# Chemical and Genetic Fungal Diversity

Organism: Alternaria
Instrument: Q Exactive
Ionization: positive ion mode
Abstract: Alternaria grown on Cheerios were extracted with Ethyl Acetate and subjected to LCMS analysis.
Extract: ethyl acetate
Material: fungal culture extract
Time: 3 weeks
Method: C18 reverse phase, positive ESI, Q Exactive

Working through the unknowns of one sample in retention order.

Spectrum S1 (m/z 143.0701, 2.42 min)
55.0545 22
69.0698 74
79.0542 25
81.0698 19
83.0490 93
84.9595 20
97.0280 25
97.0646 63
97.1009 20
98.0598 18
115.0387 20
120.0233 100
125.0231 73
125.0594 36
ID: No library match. No formula scored well. Neutral losses: H2O to 125.0594, CH2O2 to 97.0646, C2H4O2 to 83.0490, C2H2O3 to 69.0698. Fragments with one fitting formula: 125.0594 C7H9O2+, 115.0387 C5H7O3+, 98.0598 C5H8NO+, 97.0646 C6H9O+, 97.0280 C5H5O2+, 83.0490 C5H7O+, 81.0698 C6H9+, 79.0542 C6H7+, 69.0698 C5H9+, 55.0545 C4H7+.

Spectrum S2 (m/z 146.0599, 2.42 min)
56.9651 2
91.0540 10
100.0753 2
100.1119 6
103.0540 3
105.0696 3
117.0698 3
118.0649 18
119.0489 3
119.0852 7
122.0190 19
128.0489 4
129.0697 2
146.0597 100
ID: Best ion formula, uncertain: C9H8NO+.

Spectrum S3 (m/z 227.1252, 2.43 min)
86.0962 2
109.0646 2
121.0646 3
151.0723 12 C7H12NaO2+
153.0543 3
163.0732 2
163.1111 3
165.0880 100 C8H14NaO2+
166.0927 3
167.0699 10
167.9974 5
195.0985 23 C9H16NaO3+
209.1160 2
227.1243 4 C10H20NaO4+ precursor
ID: Best ion formula, uncertain: C10H20NaO4+. This spectrum alone may not be enough to confirm it.

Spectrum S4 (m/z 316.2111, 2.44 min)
62.0602 6 C2H8NO+
81.0697 6 C6H9+
84.0806 3
102.0911 100 C5H12NO+
103.0945 3
115.0388 4 C5H7O3+
116.1067 6 C6H14NO+
123.1165 25 C9H15+
128.1066 4 C7H14NO+
133.0493 2
176.0914 2
184.1693 2
216.1222 5 C10H18NO4+
316.2108 54 C16H30NO5+ precursor
ID: [M+H]+ of C16H29NO5; a weak lead is COC(=O)CCC(=O)OCCN1C(C)(C)CC(O)CC1(C)C or something close to it.
Structure candidates for C16H29NO5 [M+H]+, most likely first: COC(=O)CCC(=O)OCCN1C(C)(C)CC(O)CC1(C)C 21% | C=C(CC(=O)OC)OOCCN1C(C)(C)CC(O)CC1(C)C 6% | COC(=O)CCC(=O)OCCN1C(C)(C)CCC(O)C1(C)C 5% | COC(=O)CCC(=O)OC1CC(C)(C)N(CCO)C(C)(C)C1 (in silico) 3% | none of these 65%

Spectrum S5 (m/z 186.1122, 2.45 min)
57.0701 77 C4H9+
67.0542 28 C5H7+
79.0541 20 C6H7+
81.0698 100 C6H9+
85.0283 38 C4H5O2+
93.0697 23 C7H9+
102.0548 62 C4H8NO2+
102.0912 70 C5H12NO+
121.1010 89
122.1042 18
123.1166 29
125.0595 16 C7H9O2+
149.0958 19
167.1064 52
ID: Ion C9H16NO3+, likely [M+H]+ of C9H15NO3; structure open. This scan alone may not settle the call.
Structure candidates for C9H15NO3 [M+H]+, most likely first: CC(=O)CC(=O)NC(=O)CC(C)C (in silico) 6% | 2-methyl-N-(3-oxobutanoyl)butanamide, CCC(C)C(=O)NC(=O)CC(C)=O 5% | N-(3-oxobutanoyl)pentanamide, CCCCC(=O)NC(=O)CC(C)=O 4% | none of these 85%

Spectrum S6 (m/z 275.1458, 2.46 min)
86.0963 20 C5H12N+
120.0652 9 C4H10NO3+
128.1068 17
151.0724 100
163.0724 65 C6H7N6+
165.0880 36 C6H9N6+
181.0829 21 C6H9N6O+
195.0987 42 C7H11N6O+
213.1088 13 C7H13N6O2+
225.1091 15 C8H13N6O2+
229.0850 6
239.1245 7 C9H15N6O2+
257.0793 22
257.1523 6
ID: Best ion formula, uncertain: C9H19N6O4+.
Structure candidates for C9H18N6O4 [M+H]+, most likely first: COCN(CO)c1nc(N)nc(N(CO)COC)n1 (in silico) 9% | COCN(COC)c1nc(N)nc(N(CO)CO)n1 7% | COCNc1nc(NCOC)nc(N(CO)CO)n1 4% | none of these 80%

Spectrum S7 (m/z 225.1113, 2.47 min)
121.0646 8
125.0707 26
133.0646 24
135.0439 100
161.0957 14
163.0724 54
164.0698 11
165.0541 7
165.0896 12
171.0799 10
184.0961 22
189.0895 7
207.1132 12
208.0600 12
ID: The ion is C12H17O4+. This scan alone may not settle the call.

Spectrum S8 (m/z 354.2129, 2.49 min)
72.0807 42 C4H10N+
97.0758 12 C5H9N2+
114.1024 28 C5H12N3+
179.1176 25 C10H15N2O+
197.1281 48 C10H17N2O2+
235.1436 15 C13H19N2O2+
251.1750 36 C14H23N2O2+
252.1702 87 C13H22N3O2+
268.2018 11 C14H26N3O2+
293.1969 27 C15H25N4O2+
310.2230 100 C15H28N5O2+
311.2256 11
327.1907 33
354.2122 38 C16H28N5O4+ precursor
ID: Best ion formula, uncertain: C16H28N5O4+.

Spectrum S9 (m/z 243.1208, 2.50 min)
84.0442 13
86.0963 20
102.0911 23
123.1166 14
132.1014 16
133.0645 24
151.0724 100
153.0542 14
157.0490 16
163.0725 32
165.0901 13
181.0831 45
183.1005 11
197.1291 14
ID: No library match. No formula scored well. Neutral losses: C2H4O2 to 183.1005. Fragments with one fitting formula: 153.0542 C8H9O3+, 132.1014 C6H14NO2+, 123.1166 C9H15+, 102.0911 C5H12NO+, 86.0963 C5H12N+, 84.0442 C4H6NO+.

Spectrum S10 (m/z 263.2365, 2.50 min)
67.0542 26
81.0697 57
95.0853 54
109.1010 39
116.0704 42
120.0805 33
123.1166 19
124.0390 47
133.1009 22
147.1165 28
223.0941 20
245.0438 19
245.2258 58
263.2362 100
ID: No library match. No formula scored well. Neutral losses: H2O to 245.2258. Fragments with one fitting formula: 147.1165 C11H15+, 133.1009 C10H13+, 123.1166 C9H15+, 109.1010 C8H13+, 95.0853 C7H11+, 81.0697 C6H9+, 67.0542 C5H7+.

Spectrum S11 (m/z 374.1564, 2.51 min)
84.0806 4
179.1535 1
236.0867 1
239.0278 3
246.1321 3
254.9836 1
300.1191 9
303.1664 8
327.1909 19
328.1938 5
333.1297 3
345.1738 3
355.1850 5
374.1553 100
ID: Best ion formula, uncertain: C18H25NNaO6+. This scan alone may not settle the call.

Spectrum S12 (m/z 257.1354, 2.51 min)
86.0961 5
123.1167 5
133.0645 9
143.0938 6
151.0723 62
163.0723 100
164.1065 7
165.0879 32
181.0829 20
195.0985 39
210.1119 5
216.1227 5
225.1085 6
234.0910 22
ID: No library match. No formula scored well. Fragments with one fitting formula: 164.1065 C10H14NO+.

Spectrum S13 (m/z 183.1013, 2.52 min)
72.9370 13
113.9634 73
121.0645 25 C8H9O+
123.0438 17 C7H7O2+
125.0595 18 C7H9O2+
131.9740 40
137.0959 10 C9H13O+
139.0750 24 C8H11O2+
141.0543 18 C7H9O3+
141.9583 18
159.9688 28
165.0906 28 C10H13O2+
167.0699 14 C9H11O3+
183.1012 100 C10H15O3+ precursor
ID: The ion is C10H15O3+.
Structure candidates for C10H14O3 [M+H]+, most likely first: schizonepetin, CC1=C2CCC(C)CC2(O)OC1=O 4% | O=C1CCC2C1CCC21OCCO1 4% | Ramulosin, CC1CC2CCCC(O)=C2C(=O)O1 4% | 5-(4-methyl-5-oxo-2H-furan-3-yl)pentanal, CC1=C(CCCCC=O)COC1=O 3% | none of these 85%

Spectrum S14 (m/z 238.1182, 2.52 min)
125.0232 1
137.0597 2
139.0390 1
153.0907 3
163.0727 1
164.1066 3
181.0856 2
192.1144 5
196.0952 2
197.0805 6
198.1121 26 C10H16NO3+
220.1076 100 C11H14N3O2+
221.1111 6
238.1183 54 C11H16N3O3+ precursor
ID: Best ion formula, uncertain: C11H16N3O3+. This scan alone may not settle the call.

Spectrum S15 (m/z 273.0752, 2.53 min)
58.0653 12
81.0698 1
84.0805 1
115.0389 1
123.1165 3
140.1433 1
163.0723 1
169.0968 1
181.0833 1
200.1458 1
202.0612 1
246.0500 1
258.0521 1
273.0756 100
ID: Best ion formula, uncertain: C15H13O5+.
